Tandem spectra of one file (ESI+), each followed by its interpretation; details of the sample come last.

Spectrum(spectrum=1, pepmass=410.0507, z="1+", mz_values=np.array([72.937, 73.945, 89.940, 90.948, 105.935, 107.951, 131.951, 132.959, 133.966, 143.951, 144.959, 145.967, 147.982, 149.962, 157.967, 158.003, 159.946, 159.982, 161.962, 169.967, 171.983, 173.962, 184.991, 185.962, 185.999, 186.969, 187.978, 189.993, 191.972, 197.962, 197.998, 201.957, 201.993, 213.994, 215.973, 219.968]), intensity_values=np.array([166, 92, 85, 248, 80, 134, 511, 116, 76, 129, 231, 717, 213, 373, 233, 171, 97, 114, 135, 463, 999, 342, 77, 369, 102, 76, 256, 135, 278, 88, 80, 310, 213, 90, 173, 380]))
Reads as inorganic or metal-containing ion. It comes off at 1.0 min.

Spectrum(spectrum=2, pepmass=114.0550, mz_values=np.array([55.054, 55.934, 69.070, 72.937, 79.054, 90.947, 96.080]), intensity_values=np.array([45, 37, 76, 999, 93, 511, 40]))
Tentative composition C5H8NO2+. Some main peaks are unassigned, so the spectrum may be mixed. It comes off at 1.1 min.

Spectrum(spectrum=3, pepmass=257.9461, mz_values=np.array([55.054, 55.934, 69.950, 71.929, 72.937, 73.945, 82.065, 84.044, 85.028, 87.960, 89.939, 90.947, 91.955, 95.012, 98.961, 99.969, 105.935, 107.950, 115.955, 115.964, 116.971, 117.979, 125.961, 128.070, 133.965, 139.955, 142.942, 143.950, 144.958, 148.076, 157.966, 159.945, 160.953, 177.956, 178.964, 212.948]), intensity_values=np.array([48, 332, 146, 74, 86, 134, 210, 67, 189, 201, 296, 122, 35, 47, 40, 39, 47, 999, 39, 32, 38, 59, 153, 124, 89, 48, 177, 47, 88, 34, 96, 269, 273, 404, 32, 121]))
Reads as inorganic or metal-containing ion. It comes off at 1.0 min.

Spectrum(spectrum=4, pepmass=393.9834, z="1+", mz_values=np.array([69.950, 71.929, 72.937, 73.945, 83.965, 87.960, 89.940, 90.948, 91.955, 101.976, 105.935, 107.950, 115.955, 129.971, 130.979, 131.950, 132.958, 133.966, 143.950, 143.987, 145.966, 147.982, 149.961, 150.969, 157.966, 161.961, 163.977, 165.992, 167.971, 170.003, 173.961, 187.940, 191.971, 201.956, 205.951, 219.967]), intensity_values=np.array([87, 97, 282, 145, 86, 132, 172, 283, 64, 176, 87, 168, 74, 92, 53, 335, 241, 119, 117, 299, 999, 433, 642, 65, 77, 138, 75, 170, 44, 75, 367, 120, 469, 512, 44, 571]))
Reads as inorganic or metal-containing ion. It comes off at 1.0 min.

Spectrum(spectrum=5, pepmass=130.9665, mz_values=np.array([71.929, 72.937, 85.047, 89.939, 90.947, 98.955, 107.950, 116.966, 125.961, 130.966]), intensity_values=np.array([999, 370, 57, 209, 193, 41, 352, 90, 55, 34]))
Reads as inorganic or metal-containing ion. It comes off at 1.1 min.

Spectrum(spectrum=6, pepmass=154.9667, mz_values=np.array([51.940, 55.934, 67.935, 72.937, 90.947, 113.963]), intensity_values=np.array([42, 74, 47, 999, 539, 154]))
Reads as inorganic or metal-containing ion. It comes off at 1.1 min.

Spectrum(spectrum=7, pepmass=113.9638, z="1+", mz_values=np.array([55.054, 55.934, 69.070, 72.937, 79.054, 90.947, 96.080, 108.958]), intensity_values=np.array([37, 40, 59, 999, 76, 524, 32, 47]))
Probably not a sample metabolite as such: iron adduct ion, FeC2H4NO+. It comes off at 1.1 min.

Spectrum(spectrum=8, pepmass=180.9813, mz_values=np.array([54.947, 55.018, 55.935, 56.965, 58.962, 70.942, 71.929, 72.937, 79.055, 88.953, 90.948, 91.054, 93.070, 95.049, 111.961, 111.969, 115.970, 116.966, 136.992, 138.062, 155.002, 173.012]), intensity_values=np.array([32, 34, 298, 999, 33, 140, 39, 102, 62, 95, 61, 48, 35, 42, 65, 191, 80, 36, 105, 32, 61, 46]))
Reads as inorganic or metal-containing ion. It comes off at 1.0 min.

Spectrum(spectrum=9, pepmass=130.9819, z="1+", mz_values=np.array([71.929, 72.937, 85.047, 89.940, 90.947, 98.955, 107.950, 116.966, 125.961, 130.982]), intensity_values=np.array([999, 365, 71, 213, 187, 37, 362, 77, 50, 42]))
Reads as inorganic or metal-containing ion. It comes off at 1.1 min.

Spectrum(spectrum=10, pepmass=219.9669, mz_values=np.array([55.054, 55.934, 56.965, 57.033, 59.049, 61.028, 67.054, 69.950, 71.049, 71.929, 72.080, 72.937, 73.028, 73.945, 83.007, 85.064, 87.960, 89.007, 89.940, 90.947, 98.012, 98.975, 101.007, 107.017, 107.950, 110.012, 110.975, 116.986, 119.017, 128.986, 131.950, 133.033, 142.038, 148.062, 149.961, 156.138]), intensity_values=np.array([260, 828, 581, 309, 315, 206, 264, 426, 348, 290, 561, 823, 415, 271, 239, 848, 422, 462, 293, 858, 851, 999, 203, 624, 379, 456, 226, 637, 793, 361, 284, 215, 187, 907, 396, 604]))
Unknown. It comes off at 1.0 min.

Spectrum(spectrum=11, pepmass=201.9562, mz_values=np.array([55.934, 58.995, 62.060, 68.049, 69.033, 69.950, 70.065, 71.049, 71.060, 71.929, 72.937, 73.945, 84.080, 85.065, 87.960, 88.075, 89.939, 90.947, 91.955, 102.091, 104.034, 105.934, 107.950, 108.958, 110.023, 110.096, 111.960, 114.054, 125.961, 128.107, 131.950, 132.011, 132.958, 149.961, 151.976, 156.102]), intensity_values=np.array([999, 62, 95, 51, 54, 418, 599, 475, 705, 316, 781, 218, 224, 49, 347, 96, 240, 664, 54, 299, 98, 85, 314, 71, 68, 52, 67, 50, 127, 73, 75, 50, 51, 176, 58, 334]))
Reads as inorganic or metal-containing ion. It comes off at 1.0 min.

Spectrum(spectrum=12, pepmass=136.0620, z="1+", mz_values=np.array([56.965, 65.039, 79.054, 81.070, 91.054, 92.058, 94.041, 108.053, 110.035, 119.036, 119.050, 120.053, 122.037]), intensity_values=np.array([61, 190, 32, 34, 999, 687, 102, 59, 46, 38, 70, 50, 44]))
Composition C5H6N5+; not identified further. Some main peaks are unassigned, so the spectrum may be mixed. It comes off at 1.0 min.

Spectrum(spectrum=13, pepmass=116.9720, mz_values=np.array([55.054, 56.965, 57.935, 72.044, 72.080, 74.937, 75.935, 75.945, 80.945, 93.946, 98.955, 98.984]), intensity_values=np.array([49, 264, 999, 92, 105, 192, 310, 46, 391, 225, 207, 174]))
Reads as inorganic or metal-containing ion. It comes off at 1.1 min.

Spectrum(spectrum=14, pepmass=229.1552, mz_values=np.array([58.065, 59.073, 60.080, 70.065, 114.055, 114.091, 124.075, 142.086, 229.155]), intensity_values=np.array([182, 34, 235, 999, 103, 39, 51, 647, 148]), label=["C3H8N+", "", "C3H10N+", "C4H8N+", "C5H8NO2+", "", "C7H10NO+", "C7H12NO2+ (C4H9NO lost)", "precursor"])
Tentatively Tmap, CC(C(=O)N1CCCC1C(=O)[O-])[N+](C)(C)C (C11H21N2O3, [M]+). It comes off at 1.0 min.
Chance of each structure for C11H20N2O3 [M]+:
  69% Tmap, CC(C(=O)N1CCCC1C(=O)[O-])[N+](C)(C)C
  31% none of these

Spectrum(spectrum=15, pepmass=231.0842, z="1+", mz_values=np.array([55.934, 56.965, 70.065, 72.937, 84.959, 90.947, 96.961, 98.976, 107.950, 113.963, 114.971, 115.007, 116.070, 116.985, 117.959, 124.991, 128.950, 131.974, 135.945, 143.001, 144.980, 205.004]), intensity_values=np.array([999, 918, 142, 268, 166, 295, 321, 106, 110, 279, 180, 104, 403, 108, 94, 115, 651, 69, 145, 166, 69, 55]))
Reads as inorganic or metal-containing ion. It comes off at 1.0 min.

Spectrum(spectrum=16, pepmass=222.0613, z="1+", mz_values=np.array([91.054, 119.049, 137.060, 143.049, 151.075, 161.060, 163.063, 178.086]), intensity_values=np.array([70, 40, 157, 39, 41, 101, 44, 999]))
Composition C7H12NO7+; not identified further. This scan alone may not settle the call. Some main peaks are unassigned, so the spectrum may be mixed. It comes off at 1.0 min.

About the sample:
Organism or sample type: Piper nigrum
Method: Orbitrap ID-X, LC-MS/MS
Dataset: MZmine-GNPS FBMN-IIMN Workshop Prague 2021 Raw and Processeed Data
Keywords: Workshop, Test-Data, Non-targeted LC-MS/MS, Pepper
